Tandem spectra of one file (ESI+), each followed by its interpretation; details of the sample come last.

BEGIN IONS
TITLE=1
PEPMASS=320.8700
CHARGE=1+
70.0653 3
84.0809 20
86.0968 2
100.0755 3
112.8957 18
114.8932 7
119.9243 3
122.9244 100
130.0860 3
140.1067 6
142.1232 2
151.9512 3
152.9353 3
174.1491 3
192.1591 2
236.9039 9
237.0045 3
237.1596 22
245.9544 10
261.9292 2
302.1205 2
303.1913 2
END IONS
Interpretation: Likely inorganic or metal-containing ion. A better scan would help confirm this. Eluted at 0.3 min.

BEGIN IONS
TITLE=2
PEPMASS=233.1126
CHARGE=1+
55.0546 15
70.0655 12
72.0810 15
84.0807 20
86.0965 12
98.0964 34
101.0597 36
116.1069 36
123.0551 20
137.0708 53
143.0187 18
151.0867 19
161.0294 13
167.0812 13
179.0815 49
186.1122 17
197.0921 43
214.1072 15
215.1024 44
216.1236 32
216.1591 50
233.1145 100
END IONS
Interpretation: Likely formula C9H16N2O5 ([M+H]+, ion C9H17N2O5+). Eluted at 0.3 min.
Fragment ions: 55.0546 C4H7+ loss of C5H10N2O5 | 70.0655 C4H8N+ loss of C5H9NO5 | 72.0810 C4H10N+ loss of C5H7NO5 | 84.0807 C5H10N+ loss of C4H7NO5 | 86.0965 C5H12N+ loss of C4H5NO5 | 98.0964 C6H12N+ loss of C3H5NO5 | 101.0597 C5H9O2+ loss of C4H8N2O3 | 116.1069 C6H14NO+ loss of C3H3NO4 | 123.0551 C6H7N2O+ loss of C3H10O4 | 137.0708 C7H9N2O+ loss of C2H8O4 | 151.0867 C8H11N2O+ loss of CH6O4 | 167.0812 C8H11N2O2+ loss of CH6O3 | 179.0815 C9H11N2O2+ loss of 3 H2O | 197.0921 C9H13N2O3+ loss of 2 H2O | 215.1024 C9H15N2O4+ loss of H2O | 233.1145 precursor
Candidates for C9H16N2O5 [M+H]+, with the chance of each: CC(O)c1ncc(C(O)C(O)C(O)CO)[nH]1, p=26% | none of these, p=74%

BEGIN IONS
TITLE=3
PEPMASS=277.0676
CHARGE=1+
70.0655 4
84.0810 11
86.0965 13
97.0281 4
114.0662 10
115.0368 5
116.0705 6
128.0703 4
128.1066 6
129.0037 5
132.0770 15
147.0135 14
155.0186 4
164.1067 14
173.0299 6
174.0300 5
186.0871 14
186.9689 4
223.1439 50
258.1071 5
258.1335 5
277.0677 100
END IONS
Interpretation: By mass alone: 128.1066 C7H14NO+, 128.0703 C6H10NO2+, 116.0705 C5H10NO2+, 114.0662 C4H8N3O+, 97.0281 C5H5O2+, 70.0655 C4H8N+. Formula: undetermined. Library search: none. Eluted at 0.3 min.

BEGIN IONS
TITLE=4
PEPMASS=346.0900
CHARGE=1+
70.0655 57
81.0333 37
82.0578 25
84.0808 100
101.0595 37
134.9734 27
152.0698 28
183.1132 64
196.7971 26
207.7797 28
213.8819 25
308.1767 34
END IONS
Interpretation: By mass alone: 101.0595 C5H9O2+, 84.0808 C5H10N+, 81.0333 C5H5O+, 70.0655 C4H8N+. Formula: undetermined. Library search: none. Eluted at 0.3 min.

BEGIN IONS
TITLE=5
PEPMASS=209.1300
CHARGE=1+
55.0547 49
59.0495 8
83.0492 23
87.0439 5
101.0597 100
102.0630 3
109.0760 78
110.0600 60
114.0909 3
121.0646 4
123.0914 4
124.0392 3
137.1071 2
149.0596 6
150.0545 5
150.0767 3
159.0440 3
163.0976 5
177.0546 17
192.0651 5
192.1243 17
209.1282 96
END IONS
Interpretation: By mass alone: 110.0600 C6H8NO+, 109.0760 C6H9N2+, 101.0597 C5H9O2+, 83.0492 C5H7O+, 59.0495 C3H7O+, 55.0547 C4H7+. Formula: undetermined. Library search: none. Eluted at 0.4 min.

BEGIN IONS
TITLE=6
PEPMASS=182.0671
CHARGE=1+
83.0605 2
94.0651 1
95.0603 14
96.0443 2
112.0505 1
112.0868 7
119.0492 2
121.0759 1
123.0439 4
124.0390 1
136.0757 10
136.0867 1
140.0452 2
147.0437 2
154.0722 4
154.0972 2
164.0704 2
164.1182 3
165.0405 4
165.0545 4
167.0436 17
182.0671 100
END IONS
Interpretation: Likely formula C6H7N5O2 ([M+H]+, ion C6H8N5O2+). Eluted at 0.4 min.
Fragment ions: 83.0605 C4H7N2+ loss of C2HN3O2 | 95.0603 C5H7N2+ loss of CHN3O2 | 112.0505 C4H6N3O+ loss of C2H2N2O | 140.0452 C5H6N3O2+ loss of CH2N2 | 154.0722 C5H8N5O+ loss of CO | 165.0405 C6H5N4O2+ loss of NH3 | 167.0436 C5H5N5O2+• | 182.0671 precursor

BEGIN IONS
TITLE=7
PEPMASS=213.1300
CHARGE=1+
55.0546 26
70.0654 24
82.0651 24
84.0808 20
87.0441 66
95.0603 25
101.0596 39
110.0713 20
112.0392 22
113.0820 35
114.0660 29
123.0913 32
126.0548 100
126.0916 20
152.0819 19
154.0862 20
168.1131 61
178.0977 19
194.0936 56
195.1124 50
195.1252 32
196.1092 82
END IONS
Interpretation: By mass alone: 55.0546 C4H7+. Formula: undetermined. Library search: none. Eluted at 0.4 min.

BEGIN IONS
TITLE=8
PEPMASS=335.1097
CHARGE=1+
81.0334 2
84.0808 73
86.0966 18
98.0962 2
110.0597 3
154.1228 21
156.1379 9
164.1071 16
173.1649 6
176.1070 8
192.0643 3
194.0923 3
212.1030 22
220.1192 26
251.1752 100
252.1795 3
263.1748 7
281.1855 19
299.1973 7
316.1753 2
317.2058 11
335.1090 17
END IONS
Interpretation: By mass alone: 164.1071 C10H14NO+, 156.1379 C9H18NO+, 154.1228 C9H16NO+, 86.0966 C5H12N+, 84.0808 C5H10N+. Formula: undetermined. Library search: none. Eluted at 0.4 min.

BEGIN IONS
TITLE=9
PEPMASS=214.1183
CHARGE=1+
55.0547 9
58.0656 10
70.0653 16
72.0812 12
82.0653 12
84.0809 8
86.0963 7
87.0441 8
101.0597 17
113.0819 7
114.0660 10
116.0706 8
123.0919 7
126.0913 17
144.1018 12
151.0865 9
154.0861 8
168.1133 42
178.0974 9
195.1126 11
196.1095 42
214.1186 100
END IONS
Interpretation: Likely formula C9H15N3O3 ([M+H]+, ion C9H16N3O3+). Eluted at 0.4 min.
Fragment ions: 55.0547 C4H7+ loss of C5H9N3O3 | 58.0656 C3H8N+ loss of C6H8N2O3 | 70.0653 C4H8N+ loss of C5H8N2O3 | 72.0812 C4H10N+ loss of C5H6N2O3 | 82.0653 C5H8N+ loss of C4H8N2O3 | 84.0809 C5H10N+ loss of C4H6N2O3 | 86.0963 C5H12N+ loss of C4H4N2O3 | 87.0441 C4H7O2+ loss of C5H9N3O | 101.0597 C5H9O2+ loss of C4H7N3O | 114.0660 C4H8N3O+ loss of C5H8O2 | 116.0706 C5H10NO2+ loss of C4H6N2O | 123.0919 C7H11N2+ loss of C2H5NO3 | 126.0913 C7H12NO+ loss of C2H4N2O2 | 144.1018 C7H14NO2+ loss of C2H2N2O | 151.0865 C8H11N2O+ loss of CH5NO2 | 154.0861 C8H12NO2+ loss of CH4N2O | 168.1133 C8H14N3O+ loss of CH2O2 | 178.0974 C9H12N3O+ loss of 2 H2O | 214.1186 precursor
Candidates for C9H15N3O3 [M+H]+, with the chance of each: CC(C)C(NC(=O)C=CC(=N)N)C(=O)O (in silico), p=8% | CC(CO)NC(Cc1cnc[nH]1)C(=O)O, p=3% | none of these, p=89%

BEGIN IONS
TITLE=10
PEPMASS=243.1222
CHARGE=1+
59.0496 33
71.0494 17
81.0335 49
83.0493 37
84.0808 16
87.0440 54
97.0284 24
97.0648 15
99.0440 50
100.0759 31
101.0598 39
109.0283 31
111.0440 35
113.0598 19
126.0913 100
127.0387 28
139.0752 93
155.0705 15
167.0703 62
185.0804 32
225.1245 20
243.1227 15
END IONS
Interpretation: Mass differences fit C6H10O4 to 97.0648. By mass alone: 167.0703 C9H11O3+, 155.0705 C8H11O3+, 127.0387 C6H7O3+, 126.0913 C7H12NO+, 113.0598 C6H9O2+, 111.0440 C6H7O2+, 109.0283 C6H5O2+, 101.0598 C5H9O2+, 100.0759 C5H10NO+, 99.0440 C5H7O2+, 97.0648 C6H9O+, 97.0284 C5H5O2+, 87.0440 C4H7O2+, 84.0808 C5H10N+, 83.0493 C5H7O+, 81.0335 C5H5O+, 71.0494 C4H7O+, 59.0496 C3H7O+. Formula: undetermined. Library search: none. Eluted at 0.5 min.

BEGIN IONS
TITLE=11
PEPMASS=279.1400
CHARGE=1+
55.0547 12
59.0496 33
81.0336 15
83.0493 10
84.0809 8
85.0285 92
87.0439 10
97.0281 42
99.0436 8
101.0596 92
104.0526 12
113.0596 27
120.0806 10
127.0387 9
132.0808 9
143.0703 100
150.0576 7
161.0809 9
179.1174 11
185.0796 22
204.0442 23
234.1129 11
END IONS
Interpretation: By mass alone: 113.0596 C6H9O2+, 101.0596 C5H9O2+, 99.0436 C5H7O2+, 97.0281 C5H5O2+, 87.0439 C4H7O2+, 85.0285 C4H5O2+, 83.0493 C5H7O+, 81.0336 C5H5O+, 59.0496 C3H7O+, 55.0547 C4H7+. Formula: undetermined. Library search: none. Eluted at 0.5 min.

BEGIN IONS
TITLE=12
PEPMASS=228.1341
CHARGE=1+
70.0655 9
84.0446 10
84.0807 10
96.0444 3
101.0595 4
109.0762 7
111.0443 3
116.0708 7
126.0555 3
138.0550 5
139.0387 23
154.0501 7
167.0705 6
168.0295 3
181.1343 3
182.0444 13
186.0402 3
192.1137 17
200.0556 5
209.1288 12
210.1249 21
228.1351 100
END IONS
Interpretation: Best ion formula, uncertain: C10H18N3O3+. This ion alone may not settle the call. Eluted at 0.5 min.
Fragment ions: 70.0655 C4H8N+ loss of C6H10N2O3 | 84.0446 C4H6NO+ loss of C6H12N2O2 | 84.0807 C5H10N+ loss of C5H8N2O3 | 96.0444 C5H6NO+ loss of C5H12N2O2 | 101.0595 C5H9O2+ loss of C5H9N3O | 109.0762 C6H9N2+ loss of C4H9NO3 | 111.0443 C6H7O2+ loss of C4H11N3O | 116.0708 C5H10NO2+ loss of C5H8N2O | 126.0555 C6H8NO2+ loss of C4H10N2O | 138.0550 C7H8NO2+ loss of C3H10N2O | 139.0387 C7H7O3+ loss of C3H11N3 | 154.0501 C7H8NO3+ loss of C3H10N2 | 167.0705 C9H11O3+ loss of CH7N3 | 192.1137 C10H14N3O+ loss of 2 H2O | 228.1351 precursor

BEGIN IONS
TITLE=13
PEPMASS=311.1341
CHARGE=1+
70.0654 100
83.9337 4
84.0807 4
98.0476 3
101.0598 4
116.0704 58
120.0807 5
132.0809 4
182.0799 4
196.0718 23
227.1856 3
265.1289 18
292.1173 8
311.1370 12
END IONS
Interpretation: Likely formula C13H18N4O5 ([M+H]+, ion C13H19N4O5+). Eluted at 0.5 min.
Fragment ions: 70.0654 C4H8N+ | 84.0807 C5H10N+ | 101.0598 C5H9O2+ | 116.0704 C5H10NO2+ loss of C8H9N3O3 | 120.0807 C8H10N+ loss of C5H9N3O5 | 196.0718 C8H10N3O3+ loss of C5H9NO2 | 265.1289 C12H17N4O3+ loss of CH2O2 | 311.1370 precursor

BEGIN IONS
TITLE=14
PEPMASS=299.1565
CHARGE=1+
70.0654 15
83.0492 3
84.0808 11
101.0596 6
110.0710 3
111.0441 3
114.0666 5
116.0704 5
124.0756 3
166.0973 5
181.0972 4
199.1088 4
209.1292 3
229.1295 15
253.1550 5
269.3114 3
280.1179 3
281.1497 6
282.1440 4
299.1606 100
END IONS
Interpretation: By mass alone: 116.0704 C5H10NO2+, 101.0596 C5H9O2+, 84.0808 C5H10N+, 83.0492 C5H7O+, 70.0654 C4H8N+. Formula: undetermined. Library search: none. Eluted at 0.5 min.

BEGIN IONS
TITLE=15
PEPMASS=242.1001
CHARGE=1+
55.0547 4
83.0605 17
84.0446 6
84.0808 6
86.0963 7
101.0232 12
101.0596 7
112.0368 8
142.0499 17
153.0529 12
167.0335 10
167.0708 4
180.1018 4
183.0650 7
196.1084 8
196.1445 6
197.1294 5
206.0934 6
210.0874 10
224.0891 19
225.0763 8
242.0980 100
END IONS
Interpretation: Mass differences fit H2O to 224.0891. By mass alone: 101.0596 C5H9O2+, 101.0232 C4H5O3+, 86.0963 C5H12N+, 84.0808 C5H10N+, 84.0446 C4H6NO+, 83.0605 C4H7N2+, 55.0547 C4H7+. Formula: undetermined. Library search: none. Eluted at 0.6 min.

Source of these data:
Organism or sample type: Homo sapiens
Instrument: Q Exactive
Method: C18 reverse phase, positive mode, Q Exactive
Treatment: sleep restriction/sleep loss
Extract: ethanol-water (9:1)
Material: stool
Time: visit 1
Dataset: ONR Primary - Stool
